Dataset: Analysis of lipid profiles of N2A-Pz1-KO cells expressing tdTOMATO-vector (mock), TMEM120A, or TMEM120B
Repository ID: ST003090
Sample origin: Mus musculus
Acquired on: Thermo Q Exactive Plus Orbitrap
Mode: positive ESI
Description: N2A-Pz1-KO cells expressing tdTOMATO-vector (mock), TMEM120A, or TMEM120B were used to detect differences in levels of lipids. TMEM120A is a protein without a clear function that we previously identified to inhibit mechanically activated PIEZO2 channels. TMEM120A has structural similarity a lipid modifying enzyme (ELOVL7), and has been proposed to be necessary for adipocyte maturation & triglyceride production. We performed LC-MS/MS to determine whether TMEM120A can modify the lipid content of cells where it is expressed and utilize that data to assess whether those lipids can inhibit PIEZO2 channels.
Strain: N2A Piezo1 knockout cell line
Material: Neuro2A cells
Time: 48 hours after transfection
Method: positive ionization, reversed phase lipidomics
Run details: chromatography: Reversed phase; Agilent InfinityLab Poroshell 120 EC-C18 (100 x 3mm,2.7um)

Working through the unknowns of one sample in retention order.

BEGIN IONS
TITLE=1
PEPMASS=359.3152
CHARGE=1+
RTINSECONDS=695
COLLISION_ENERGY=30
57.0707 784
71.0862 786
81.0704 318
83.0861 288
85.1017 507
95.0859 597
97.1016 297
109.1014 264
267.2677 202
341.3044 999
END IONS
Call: Probably MG 18:0, C21H42O4, as [M+H]+. Estimated probability 0.75.
Peak assignments: 109.1014 = C8H13+; 97.1016 = C7H13+; 95.0859 = C7H11+; 85.1017 = C6H13+; 83.0861 = C6H11+; 81.0704 = C6H9+; 71.0862 = C5H11+; 57.0707 = C4H9+

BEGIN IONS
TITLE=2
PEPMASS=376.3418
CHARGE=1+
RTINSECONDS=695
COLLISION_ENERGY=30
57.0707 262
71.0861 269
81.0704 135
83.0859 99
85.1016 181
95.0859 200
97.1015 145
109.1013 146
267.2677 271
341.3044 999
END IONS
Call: Tentatively the lipid MG 18:0 (C21H42O4, [M+NH4]+). Estimated probability 0.51.
Peak assignments: 109.1013 = C8H13+; 97.1015 = C7H13+; 95.0859 = C7H11+; 85.1016 = C6H13+; 83.0859 = C6H11+; 81.0704 = C6H9+; 71.0861 = C5H11+; 57.0707 = C4H9+

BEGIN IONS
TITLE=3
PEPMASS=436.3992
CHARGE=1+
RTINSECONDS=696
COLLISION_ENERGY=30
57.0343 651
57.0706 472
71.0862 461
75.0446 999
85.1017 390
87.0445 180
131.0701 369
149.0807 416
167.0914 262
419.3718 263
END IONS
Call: Tentatively 3-(2-hydroxy-3-octadecoxypropoxy)propane-1,2-diol, CCCCCCCCCCCCCCCCCCOCC(O)COCC(O)CO or a related isomer (C24H50O5, [M+NH4]+). Estimated probability 0.52.
Peak assignments: 167.0914 = C6H15O5+; 149.0807 = C6H13O4+; 131.0701 = C6H11O3+; 87.0445 = C4H7O2+; 85.1017 = C6H13+; 75.0446 = C3H7O2+; 71.0862 = C5H11+; 57.0706 = C4H9+; 57.0343 = C3H5O+
Possible structures for C24H50O5 [M+NH4]+ (probability): 3-(2-hydroxy-3-octadecoxypropoxy)propane-1,2-diol, CCCCCCCCCCCCCCCCCCOCC(O)COCC(O)CO (0.26); CC(C)CCCCCCCCCCCCCCCOCC(O)COCC(O)CO (0.17); CCCCCCC(C)CCCCCCCCCCOCC(O)COCC(O)CO (0.12); none of these (0.45)

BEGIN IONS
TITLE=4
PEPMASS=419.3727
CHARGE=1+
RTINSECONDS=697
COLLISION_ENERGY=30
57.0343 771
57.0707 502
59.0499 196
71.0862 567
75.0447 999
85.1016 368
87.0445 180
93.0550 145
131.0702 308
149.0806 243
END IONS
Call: Tentatively 3-(2-hydroxy-3-octadecoxypropoxy)propane-1,2-diol, CCCCCCCCCCCCCCCCCCOCC(O)COCC(O)CO or a related isomer (C24H50O5, [M+H]+). Likely class: Glycerolipids. Estimated probability 0.52.
Peak assignments: 149.0806 = C6H13O4+; 131.0702 = C6H11O3+; 93.0550 = C3H9O3+; 87.0445 = C4H7O2+; 85.1016 = C6H13+; 75.0447 = C3H7O2+; 71.0862 = C5H11+; 59.0499 = C3H7O+; 57.0707 = C4H9+; 57.0343 = C3H5O+
Possible structures for C24H50O5 [M+H]+ (probability): 3-(2-hydroxy-3-octadecoxypropoxy)propane-1,2-diol, CCCCCCCCCCCCCCCCCCOCC(O)COCC(O)CO (0.30); CC(C)CCCCCCCCCCCCCCCOCC(O)COCC(O)CO (0.23); CCCCCCC(C)CCCCCCCCCCOCC(O)COCC(O)CO (0.05); none of these (0.42)

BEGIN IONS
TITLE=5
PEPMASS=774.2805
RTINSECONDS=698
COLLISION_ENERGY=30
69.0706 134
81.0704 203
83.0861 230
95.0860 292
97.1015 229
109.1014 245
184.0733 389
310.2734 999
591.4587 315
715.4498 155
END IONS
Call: By mass alone: 109.1014 C8H13+, 97.1015 C7H13+, 95.0860 C7H11+, 83.0861 C6H11+, 81.0704 C6H9+.

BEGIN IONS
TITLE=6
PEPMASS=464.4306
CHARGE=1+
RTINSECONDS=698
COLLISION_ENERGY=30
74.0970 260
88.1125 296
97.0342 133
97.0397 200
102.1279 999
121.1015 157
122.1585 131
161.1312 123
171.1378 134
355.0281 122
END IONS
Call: By mass alone: 121.1015 C9H13+, 102.1279 C6H16N+, 97.0397 C4H5N2O+, 88.1125 C5H14N+, 74.0970 C4H12N+.

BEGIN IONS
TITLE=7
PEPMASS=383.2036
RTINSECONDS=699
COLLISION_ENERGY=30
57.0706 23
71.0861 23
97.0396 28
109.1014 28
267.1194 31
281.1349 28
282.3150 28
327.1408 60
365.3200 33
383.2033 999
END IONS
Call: Ion formula probably C18H32NaO7+. Another ion of the same compound would help confirm this.

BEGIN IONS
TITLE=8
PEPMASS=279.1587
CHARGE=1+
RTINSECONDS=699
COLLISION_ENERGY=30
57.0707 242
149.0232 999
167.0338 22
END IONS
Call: C16H23O4+; most likely C16H22O4 as [M+H]+. No structure assigned. Likely class: Benzene and substituted derivatives. Estimated probability 1.00.
Peak assignments: 149.0232 = C8H5O3+; 57.0707 = C4H9+
Possible structures for C16H22O4 [M+H]+ (probability): Dibutyl phthalate, CCCCOC(=O)c1ccccc1C(=O)OCCCC (0.30); Diisobutyl phthalate, CC(C)COC(=O)c1ccccc1C(=O)OCC(C)C (0.11); none of these (0.59)
